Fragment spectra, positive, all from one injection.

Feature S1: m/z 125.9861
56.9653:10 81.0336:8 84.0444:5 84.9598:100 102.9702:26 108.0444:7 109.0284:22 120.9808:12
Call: Reads as calcium adduct ion (CaC3H4NO2+). Confidence 0.65. Eluted at 185 s.

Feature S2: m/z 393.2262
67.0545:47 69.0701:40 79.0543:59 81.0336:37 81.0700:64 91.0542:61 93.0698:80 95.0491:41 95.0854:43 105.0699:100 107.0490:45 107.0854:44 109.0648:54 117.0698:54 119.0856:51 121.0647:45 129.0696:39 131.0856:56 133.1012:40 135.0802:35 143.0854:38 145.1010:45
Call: Ranked ion formulas (unconfirmed): C22H33O6+ (100% of fragment height). Under C22H33O6+: main product ions: 105.0699 C8H9+, 93.0698 C7H9+. Eluted at 185 s.

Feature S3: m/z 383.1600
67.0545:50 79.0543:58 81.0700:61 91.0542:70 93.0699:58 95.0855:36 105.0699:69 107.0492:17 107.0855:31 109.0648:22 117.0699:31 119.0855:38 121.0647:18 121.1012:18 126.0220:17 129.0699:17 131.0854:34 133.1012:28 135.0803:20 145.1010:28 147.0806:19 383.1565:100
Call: Fragments with one fitting formula: 105.0699 C8H9+, 91.0542 C7H7+, 81.0700 C6H9+. Commonly read as 91.0542 (benzyl or tropylium), though other structures fit. Eluted at 186 s.

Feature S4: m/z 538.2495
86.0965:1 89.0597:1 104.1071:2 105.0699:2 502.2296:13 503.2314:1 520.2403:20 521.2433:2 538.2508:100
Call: Precursor loses H2O to 520.2403, 2 H2O to 502.2296. Fragments with one fitting formula: 105.0699 C8H9+, 104.1071 C5H14NO+, 86.0965 C5H12N+. Eluted at 188 s.

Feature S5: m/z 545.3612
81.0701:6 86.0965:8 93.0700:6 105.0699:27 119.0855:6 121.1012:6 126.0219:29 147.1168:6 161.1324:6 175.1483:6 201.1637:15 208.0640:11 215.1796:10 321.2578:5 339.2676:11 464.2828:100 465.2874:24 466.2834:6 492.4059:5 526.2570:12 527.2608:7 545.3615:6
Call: Main product ions: 464.2828 C26H42NO4S+, 215.1796 C16H23+, 208.0640 C7H14NO4S+, 201.1637 C15H21+, 126.0219 C2H8NO3S+, 105.0699 C8H9+. Ion C28H53N2O6S+, likely [M+NH4]+ of C28H49NO6S; structure open. Class: Steroids and steroid derivatives. Confidence 0.89. Eluted at 188 s.
Possible structures for C28H49NO6S [M+NH4]+ (probability): CCOC1CCC2(C)C(C1)CC(O)C1C2CCC2(C)C(C(C)CCC(=O)NCCS(=O)(=O)O)CCC12 0.07; CCOC1CC2CC(O)CCC2(C)C2CCC3(C)C(C(C)CCC(=O)NCCS(=O)(=O)O)CCC3C12 0.06; CCOS(=O)(=O)CCNC(=O)CCC(C)C1CCC2C3C(O)CC4CC(O)CCC4(C)C3CCC12C 0.05; COC1CCC2(C)C(C1)CC(OC)C1C2CCC2(C)C(C(C)CCC(=O)NCCS(=O)(=O)O)CCC12 0.03; none of these 0.79

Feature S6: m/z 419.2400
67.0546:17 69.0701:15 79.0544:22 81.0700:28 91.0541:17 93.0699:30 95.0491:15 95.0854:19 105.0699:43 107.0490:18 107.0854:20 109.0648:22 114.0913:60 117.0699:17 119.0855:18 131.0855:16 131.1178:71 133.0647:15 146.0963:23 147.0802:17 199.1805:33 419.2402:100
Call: Best ion formula, uncertain: C24H35O6+. A better scan would help confirm this. Confidence 0.72. Eluted at 189 s.
Possible structures for C24H34O6 [M+H]+ (probability): CC(C)C1=CC23CCC4C(C)(C(=O)O)CCCC4(C)C2CC1C(C(=O)O)C3C(=O)O 0.27; none of these 0.73

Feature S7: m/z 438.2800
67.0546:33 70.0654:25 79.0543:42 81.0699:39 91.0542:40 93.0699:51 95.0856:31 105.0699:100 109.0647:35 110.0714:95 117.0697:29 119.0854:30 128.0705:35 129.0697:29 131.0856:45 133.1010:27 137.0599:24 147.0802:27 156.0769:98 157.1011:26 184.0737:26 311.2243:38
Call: Fragments with one fitting formula: 156.0769 C6H10N3O2+, 110.0714 C5H8N3+, 105.0699 C8H9+. Commonly read as 110.0714 (histidine immonium), though other structures fit. Eluted at 192 s.

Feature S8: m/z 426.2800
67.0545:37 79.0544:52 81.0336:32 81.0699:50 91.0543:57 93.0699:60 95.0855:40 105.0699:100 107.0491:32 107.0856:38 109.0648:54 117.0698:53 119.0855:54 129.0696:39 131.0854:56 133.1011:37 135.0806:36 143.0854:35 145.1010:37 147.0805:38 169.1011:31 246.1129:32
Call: Fragments with one fitting formula: 105.0699 C8H9+, 93.0699 C7H9+, 91.0543 C7H7+. Commonly read as 91.0543 (benzyl or tropylium), though other structures fit. Ranked ion formulas (unconfirmed): C30H36NO+ (96% of fragment height). Eluted at 192 s.

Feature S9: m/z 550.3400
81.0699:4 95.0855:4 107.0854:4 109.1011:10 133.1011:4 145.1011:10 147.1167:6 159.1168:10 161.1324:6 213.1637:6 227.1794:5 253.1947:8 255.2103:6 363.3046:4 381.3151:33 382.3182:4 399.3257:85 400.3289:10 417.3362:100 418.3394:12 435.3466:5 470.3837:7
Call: Peaks explained: 159.1168 C12H15+, 145.1011 C11H13+, 109.1011 C8H13+. The ion is C27H52NO8S+. Eluted at 193 s.

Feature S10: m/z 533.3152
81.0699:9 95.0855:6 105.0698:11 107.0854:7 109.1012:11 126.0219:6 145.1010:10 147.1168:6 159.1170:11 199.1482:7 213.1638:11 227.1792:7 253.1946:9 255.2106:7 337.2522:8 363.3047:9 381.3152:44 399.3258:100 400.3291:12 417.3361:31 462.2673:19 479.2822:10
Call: Fragment formulas: 213.1638 C16H21+, 159.1170 C12H15+, 109.1012 C8H13+. The ion is C27H49O8S+. Eluted at 194 s.

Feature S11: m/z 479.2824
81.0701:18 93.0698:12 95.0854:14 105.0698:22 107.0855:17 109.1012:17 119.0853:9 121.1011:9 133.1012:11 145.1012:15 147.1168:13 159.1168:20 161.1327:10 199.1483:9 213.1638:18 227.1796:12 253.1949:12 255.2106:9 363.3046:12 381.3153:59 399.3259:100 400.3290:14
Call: Precursor loses SO3 to 399.3259. Peaks explained: 399.3259 C27H43O2+, 381.3153 C27H41O+, 105.0698 C8H9+. Ion C27H43O5S+, likely [M+H-2H2O]+ of C27H46O7S; structure open. Class: Steroids and steroid derivatives. Confidence 0.81. Eluted at 195 s.

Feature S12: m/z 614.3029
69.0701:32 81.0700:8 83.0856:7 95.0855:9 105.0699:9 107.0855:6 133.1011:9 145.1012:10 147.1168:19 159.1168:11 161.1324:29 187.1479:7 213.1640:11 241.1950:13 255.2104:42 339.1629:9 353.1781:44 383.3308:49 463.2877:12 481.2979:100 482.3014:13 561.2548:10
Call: Ion C27H52NO10S2+, likely [M+NH4]+ of C27H48O10S2; structure open. Eluted at 196 s.

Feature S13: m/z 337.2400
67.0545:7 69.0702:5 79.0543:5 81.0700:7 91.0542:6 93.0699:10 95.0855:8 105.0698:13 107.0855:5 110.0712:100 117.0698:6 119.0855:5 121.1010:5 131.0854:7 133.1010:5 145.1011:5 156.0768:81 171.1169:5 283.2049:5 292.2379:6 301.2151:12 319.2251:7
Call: Fragments with one fitting formula: 110.0712 C5H8N3+, 105.0698 C8H9+, 93.0699 C7H9+. Commonly read as 110.0712 (histidine immonium), though other structures fit. Eluted at 196 s.

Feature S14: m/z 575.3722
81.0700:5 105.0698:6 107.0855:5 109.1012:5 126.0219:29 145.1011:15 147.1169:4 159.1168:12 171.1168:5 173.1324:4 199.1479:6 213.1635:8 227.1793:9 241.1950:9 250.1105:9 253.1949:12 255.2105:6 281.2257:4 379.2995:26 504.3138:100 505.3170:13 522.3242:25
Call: Peaks explained: 522.3242 C29H48NO5S+, 504.3138 C29H46NO4S+, 126.0219 C2H8NO3S+. Tentatively CC(CCCC(C)C1CCC2C3C(O)CC4CC(O)CCC4(C)C3CC(O)C12C)C(=O)NCCS(=O)(=O)O or a related isomer (C29H51NO7S, [M+NH4]+). Class: Steroids and steroid derivatives. Confidence 0.52. Eluted at 197 s.
Possible structures for C29H51NO7S [M+NH4]+ (probability): CC(CCCC(C)C1CCC2C3C(O)CC4CC(O)CCC4(C)C3CC(O)C12C)C(=O)NCCS(=O)(=O)O 0.27; CC(CCCC(C)C1CCC2C3C(O)CC4CC(O)CC(O)C4(C)C3CCC12C)C(=O)NCCS(=O)(=O)O 0.03; none of these 0.70

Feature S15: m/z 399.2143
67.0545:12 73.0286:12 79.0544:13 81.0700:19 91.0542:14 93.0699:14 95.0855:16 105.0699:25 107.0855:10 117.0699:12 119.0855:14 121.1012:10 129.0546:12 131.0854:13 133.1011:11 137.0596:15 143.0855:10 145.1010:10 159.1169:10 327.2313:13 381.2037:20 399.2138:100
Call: Precursor loses H2O to 381.2037. Best ion formula, uncertain: C22H32NaO5+. Another ion of the same compound would help confirm this. Confidence 0.84. Eluted at 197 s.

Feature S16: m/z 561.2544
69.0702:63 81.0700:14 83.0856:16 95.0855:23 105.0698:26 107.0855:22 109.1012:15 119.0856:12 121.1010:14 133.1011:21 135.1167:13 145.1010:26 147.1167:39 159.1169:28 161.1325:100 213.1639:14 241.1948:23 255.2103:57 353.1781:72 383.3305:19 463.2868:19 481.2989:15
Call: Precursor loses SO3 to 481.2989. Fragments: 353.1781 C19H29O4S+, 255.2103 C19H27+, 161.1325 C12H17+, 159.1169 C12H15+, 147.1167 C11H15+, 69.0702 C5H9+. Best ion formula, uncertain: C27H45O8S2+. Class: Steroids and steroid derivatives. Confidence 0.74. Eluted at 198 s.

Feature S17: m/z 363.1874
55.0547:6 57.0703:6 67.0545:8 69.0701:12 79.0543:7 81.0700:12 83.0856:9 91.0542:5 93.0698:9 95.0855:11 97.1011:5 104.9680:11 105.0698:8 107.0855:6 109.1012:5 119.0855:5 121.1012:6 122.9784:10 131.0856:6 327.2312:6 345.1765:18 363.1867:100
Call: Precursor loses H2O to 345.1765. Fragments with one fitting formula: 95.0855 C7H11+, 81.0700 C6H9+, 69.0701 C5H9+. Ranked ion formulas (unconfirmed): C14H27N4O7+ (84% of fragment height). Eluted at 198 s.

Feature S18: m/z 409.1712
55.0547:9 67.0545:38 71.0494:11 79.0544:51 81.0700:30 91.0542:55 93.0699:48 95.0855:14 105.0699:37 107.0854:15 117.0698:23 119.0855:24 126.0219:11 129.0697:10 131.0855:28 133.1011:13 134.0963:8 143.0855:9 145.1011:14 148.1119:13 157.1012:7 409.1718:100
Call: Fragments with one fitting formula: 93.0699 C7H9+, 91.0542 C7H7+, 79.0544 C6H7+. Commonly read as 91.0542 (benzyl or tropylium), though other structures fit. Ranked ion formulas (unconfirmed): C18H25N4O7+ (100% of fragment height). Eluted at 198 s.

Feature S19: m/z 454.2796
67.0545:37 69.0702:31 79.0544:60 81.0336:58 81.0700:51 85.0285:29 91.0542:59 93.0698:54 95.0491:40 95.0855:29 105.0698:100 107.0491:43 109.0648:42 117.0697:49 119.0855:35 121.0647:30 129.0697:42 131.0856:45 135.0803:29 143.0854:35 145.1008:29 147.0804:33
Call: Fragments: 105.0698 C8H9+, 91.0542 C7H7+, 81.0336 C5H5O+, 79.0544 C6H7+. Ion C24H40NO7+, likely [M+NH4]+ of C24H36O7; structure open. Confidence 0.84. Eluted at 199 s.

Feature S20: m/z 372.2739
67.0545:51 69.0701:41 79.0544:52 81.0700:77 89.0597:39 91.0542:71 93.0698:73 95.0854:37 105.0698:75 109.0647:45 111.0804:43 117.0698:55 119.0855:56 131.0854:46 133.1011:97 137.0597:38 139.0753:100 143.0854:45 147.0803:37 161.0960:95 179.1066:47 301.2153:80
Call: Ion C20H38NO5+, likely [M+NH4]+ of C20H34O5; structure open. Confidence 0.83. Eluted at 201 s.

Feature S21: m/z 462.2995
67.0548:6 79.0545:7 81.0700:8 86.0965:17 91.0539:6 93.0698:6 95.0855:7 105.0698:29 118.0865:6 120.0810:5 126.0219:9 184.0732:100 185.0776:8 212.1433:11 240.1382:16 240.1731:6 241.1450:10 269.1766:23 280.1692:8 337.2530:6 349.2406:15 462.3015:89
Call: Fragments with one fitting formula: 105.0698 C8H9+, 86.0965 C5H12N+, 81.0700 C6H9+. Eluted at 202 s.

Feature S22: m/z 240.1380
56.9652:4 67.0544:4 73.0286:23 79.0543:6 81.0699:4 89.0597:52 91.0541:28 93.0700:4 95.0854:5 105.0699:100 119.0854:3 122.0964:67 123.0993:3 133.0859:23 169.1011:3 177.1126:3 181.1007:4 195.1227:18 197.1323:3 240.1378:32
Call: Fragment formulas: 122.0964 C8H12N+, 105.0699 C8H9+, 91.0541 C7H7+. Ion C16H18NO+, likely [M+H]+ of C16H17NO; structure open. Confidence 0.82. Eluted at 203 s.
Possible structures for C16H17NO [M+H]+ (probability): 2-phenyl-N-(2-phenylethyl)acetamide, O=C(Cc1ccccc1)NCCc1ccccc1 0.10; none of these 0.90

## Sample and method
Source given for the study: environmental samples
MS platform: Q Exactive
Preparation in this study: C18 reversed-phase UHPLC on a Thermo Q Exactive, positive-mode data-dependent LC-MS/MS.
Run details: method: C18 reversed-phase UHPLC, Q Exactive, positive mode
Project: EMP 500 Metabolomics
